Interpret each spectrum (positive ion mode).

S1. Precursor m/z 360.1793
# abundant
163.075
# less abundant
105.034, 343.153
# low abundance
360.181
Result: [M+NH4]+ of C20H22O5; a weak lead is Di(propylene glycol) dibenzoate, CC(COCC(C)OC(=O)c1ccccc1)OC(=O)c1ccccc1 or something close to it. Eluted at 1.0 min.
Possible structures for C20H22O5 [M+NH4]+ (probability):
- Di(propylene glycol) dibenzoate, CC(COCC(C)OC(=O)c1ccccc1)OC(=O)c1ccccc1: 0.40
- 3-(3-benzoyloxypropoxy)propyl benzoate, O=C(OCCCOCCCOC(=O)c1ccccc1)c1ccccc1: 0.08
- 2-(2-benzoyloxypropoxy)propyl benzoate, CC(COC(=O)c1ccccc1)OCC(C)OC(=O)c1ccccc1: 0.04
- 2-(1-benzoyloxypropan-2-yloxy)propyl benzoate, CC(COC(=O)c1ccccc1)OC(C)COC(=O)c1ccccc1: 0.03
- something else: 0.45
Fragment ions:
- 360.181 C20H26NO5+ (precursor)
- 343.153 C20H23O5+ (loss of NH3)
- 163.075 C10H11O2+
- 105.034 C7H5O+

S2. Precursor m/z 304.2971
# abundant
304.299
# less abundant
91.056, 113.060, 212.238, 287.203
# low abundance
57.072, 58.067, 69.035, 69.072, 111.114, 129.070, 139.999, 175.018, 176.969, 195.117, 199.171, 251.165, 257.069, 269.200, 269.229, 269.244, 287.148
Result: Best ion formula, uncertain: C21H38N+. A better scan would help confirm this. Eluted at 1.0 min.

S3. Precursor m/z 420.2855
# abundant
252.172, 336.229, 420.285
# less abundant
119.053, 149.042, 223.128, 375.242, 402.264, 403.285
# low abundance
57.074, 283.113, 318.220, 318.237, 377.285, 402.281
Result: Best ion formula, uncertain: C23H38N3O4+. Eluted at 0.7 min.
Fragment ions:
- 420.285 C23H38N3O4+ (precursor)
- 403.285 C23H37N3O3+•
- 375.242 C22H33NO4+•
- 336.229 C18H30N3O3+ (loss of C5H8O)
- 318.237 C15H32N3O4+

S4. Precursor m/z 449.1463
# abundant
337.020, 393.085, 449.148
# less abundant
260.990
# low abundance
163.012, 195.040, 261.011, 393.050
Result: Best ion formula, uncertain: C19H31O8P2+. A better scan would help confirm this. Eluted at 0.9 min.
Possible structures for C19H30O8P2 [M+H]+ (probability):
- CC(C)(C)c1ccc(OP2(=O)OCC3(COP(=O)(O)OC3)CO2)c(C(C)(C)C)c1: 0.32
- something else: 0.68
Fragment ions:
- 449.148 C19H31O8P2+ (precursor)
- 393.085 C15H23O8P2+ (loss of C4H8)

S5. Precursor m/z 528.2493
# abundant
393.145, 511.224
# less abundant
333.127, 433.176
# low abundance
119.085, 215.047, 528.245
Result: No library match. Candidate ion formulas, none certain: C28H35FN3O6+ (96% of fragment height). Mass differences fit NH3 to 511.224. Eluted at 1.0 min.

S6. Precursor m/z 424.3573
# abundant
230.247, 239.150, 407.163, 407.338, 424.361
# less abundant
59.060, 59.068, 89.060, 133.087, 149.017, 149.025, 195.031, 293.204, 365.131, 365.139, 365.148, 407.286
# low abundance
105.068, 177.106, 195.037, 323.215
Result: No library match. Formula: undetermined. Small ions: 133.087 C6H13O3+, 89.060 C4H9O2+, 59.060 C2H7N2+. Commonly read as 89.060 (polyethylene glycol unit), though other structures fit. Eluted at 1.0 min.

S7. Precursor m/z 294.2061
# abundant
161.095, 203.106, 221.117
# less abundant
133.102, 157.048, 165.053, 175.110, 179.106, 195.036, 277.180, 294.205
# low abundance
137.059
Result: Composition C17H28NO3+; not identified further. A better scan would help confirm this. Eluted at 0.9 min.
Fragment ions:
- 294.205 C17H28NO3+ (precursor)
- 277.180 C17H25O3+ (loss of NH3)
- 221.117 C13H17O3+ (loss of C4H11N)
- 179.106 C11H15O2+
- 161.095 C11H13O+
- 137.059 C8H9O2+
- 133.102 C10H13+

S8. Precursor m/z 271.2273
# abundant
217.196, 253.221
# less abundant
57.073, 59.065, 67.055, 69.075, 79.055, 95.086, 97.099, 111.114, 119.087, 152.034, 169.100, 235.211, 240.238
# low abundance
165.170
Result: Best ion formula, uncertain: C16H31O3+. A better scan would help confirm this. Eluted at 0.8 min.

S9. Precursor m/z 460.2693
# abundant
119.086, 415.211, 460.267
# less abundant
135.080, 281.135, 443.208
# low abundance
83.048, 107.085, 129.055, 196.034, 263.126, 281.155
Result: Best ion formula, uncertain: C26H38NO6+. Eluted at 0.6 min.
Fragment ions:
- 460.267 C26H38NO6+ (precursor)
- 415.211 C24H31O6+ (loss of C2H7N)
- 135.080 C9H11O+
- 129.055 C6H9O3+
- 119.086 C9H11+
- 83.048 C5H7O+

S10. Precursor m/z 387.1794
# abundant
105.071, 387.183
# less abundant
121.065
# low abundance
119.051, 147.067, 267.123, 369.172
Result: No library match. Candidate ion formulas, none certain: C20H24FN4O3+ (85% of fragment height). Small ions: 121.065 C8H9O+. Eluted at 0.6 min.

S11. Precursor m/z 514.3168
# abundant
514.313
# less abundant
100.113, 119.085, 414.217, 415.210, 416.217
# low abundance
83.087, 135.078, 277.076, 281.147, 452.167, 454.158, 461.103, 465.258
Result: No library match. Formula: undetermined. Small ions: 119.085 C9H11+, 100.113 C6H14N+. Eluted at 0.6 min.

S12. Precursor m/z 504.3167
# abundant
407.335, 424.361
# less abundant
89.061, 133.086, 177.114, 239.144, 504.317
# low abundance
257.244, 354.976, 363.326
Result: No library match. Candidate ion formulas, none certain: C26H50NO4S2+ (82% of fragment height). Mass differences fit SO3 to 424.361. Small ions: 133.086 C6H13O3+, 89.061 C4H9O2+. Eluted at 1.0 min.

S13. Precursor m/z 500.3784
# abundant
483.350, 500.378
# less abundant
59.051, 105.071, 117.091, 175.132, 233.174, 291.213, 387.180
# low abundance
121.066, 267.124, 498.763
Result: [M+NH4]+ of C24H50O9; best candidate, uncertain: PPG (8), CC(O)COC(C)COC(C)COC(C)COC(C)COC(C)COC(C)COC(C)CO. Likely class: Organooxygen compounds. A better scan would help confirm this. Eluted at 0.6 min.
Possible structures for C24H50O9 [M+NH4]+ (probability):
- PPG (8), CC(O)COC(C)COC(C)COC(C)COC(C)COC(C)COC(C)COC(C)CO: 0.65
- CC(O)COC(C)COC(C)COC(C)COCC(C)OCC(C)OCC(C)OCC(C)O: 0.06
- OCCCOCCCOCCCOCCCOCCCOCCCOCCCOCCCO: 0.04
- something else: 0.25
Fragment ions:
- 500.378 C24H54NO9+ (precursor)
- 483.350 C24H51O9+ (loss of NH3)
- 233.174 C12H25O4+
- 175.132 C9H19O3+
- 121.066 C8H9O+
- 117.091 C6H13O2+

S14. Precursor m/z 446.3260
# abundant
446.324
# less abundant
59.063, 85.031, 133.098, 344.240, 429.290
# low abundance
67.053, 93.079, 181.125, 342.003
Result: Best ion formula, uncertain: C27H44NO4+. Eluted at 1.0 min.

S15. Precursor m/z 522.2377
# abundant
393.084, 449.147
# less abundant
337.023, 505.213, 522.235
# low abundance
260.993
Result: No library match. Formula: undetermined. Eluted at 0.9 min.

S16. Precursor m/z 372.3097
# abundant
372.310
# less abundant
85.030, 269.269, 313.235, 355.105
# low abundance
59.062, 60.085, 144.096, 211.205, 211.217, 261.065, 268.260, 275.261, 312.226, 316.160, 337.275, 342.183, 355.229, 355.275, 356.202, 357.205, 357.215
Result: Composition C21H42NO4+; not identified further. Eluted at 1.0 min.

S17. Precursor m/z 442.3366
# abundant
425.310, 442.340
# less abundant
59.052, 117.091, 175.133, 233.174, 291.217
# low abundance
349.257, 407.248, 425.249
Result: [M+NH4]+ of C21H44O8; probably PPG (7), CC(O)COC(C)COC(C)COC(C)COC(C)COC(C)COC(C)CO or a near isomer. Eluted at 0.5 min.
Possible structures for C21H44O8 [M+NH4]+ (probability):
- PPG (7), CC(O)COC(C)COC(C)COC(C)COC(C)COC(C)COC(C)CO: 0.41
- CC(O)COCC(C)OCC(C)OCC(C)OCC(C)OCC(C)OCC(C)O: 0.07
- OCCCOCCCOCCCOCCCOCCCOCCCOCCCO: 0.06
- something else: 0.46
Fragment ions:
- 442.340 C21H48NO8+ (precursor)
- 425.310 C21H45O8+ (loss of NH3)
- 233.174 C12H25O4+
- 175.133 C9H19O3+
- 117.091 C6H13O2+

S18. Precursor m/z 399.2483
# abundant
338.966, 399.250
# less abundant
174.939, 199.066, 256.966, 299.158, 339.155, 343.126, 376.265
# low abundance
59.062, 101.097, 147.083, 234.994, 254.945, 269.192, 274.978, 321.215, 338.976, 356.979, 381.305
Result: Best ion formula, uncertain: C18H40O7P+. A better scan would help confirm this. Eluted at 1.0 min.

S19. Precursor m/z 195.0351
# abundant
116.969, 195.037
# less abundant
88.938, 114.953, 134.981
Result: Likely inorganic or metal-containing ion. Eluted at 0.9 min.

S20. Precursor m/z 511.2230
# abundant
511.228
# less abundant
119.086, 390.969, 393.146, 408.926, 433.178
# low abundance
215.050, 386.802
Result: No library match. Formula: undetermined. Mass differences fit C6H6 to 433.178. Small ions: 119.086 C9H11+. Eluted at 1.0 min.

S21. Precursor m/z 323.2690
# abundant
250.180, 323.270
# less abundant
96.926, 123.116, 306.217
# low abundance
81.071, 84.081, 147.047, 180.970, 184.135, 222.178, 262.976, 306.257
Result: C19H35N2O2+; most likely C19H34N2O2 as [M+H]+. No structure assigned. Eluted at 0.5 min.
Possible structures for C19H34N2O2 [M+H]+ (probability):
- CCC(C)Cc1c(C)c(O)n(C2CC(C)(C)NC(C)(C)C2)c1O: 0.20
- CCCCCCC1CC(=O)N(C2CC(C)(C)NC(C)(C)C2)C1=O (in silico): 0.12
- CCC(C)C1C(=O)N(C2CC(C)(C)NC(C)(C)C2)C(=O)C1(C)C: 0.06
- something else: 0.62
Fragment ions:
- 323.270 C19H35N2O2+ (precursor)
- 250.180 C15H24NO2+ (loss of C4H11N)
- 123.116 C9H15+
- 84.081 C5H10N+

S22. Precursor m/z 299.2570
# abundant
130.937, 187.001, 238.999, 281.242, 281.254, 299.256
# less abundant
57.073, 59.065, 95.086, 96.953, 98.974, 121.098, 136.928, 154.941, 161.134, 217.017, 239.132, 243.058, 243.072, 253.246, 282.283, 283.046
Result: Best ion formula, uncertain: C18H35O3+. Much of the strong signal is not assigned to this ion. Eluted at 1.0 min.

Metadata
Source: Mus musculus
Sample metadata: health: control; material: Retina; genotype: db/m control; method: positive ion mode
Title: Metabolomics Workbench ST000667 - GNPS - Diabetic Microvascular Plasma/Tissue Comparison
Accession: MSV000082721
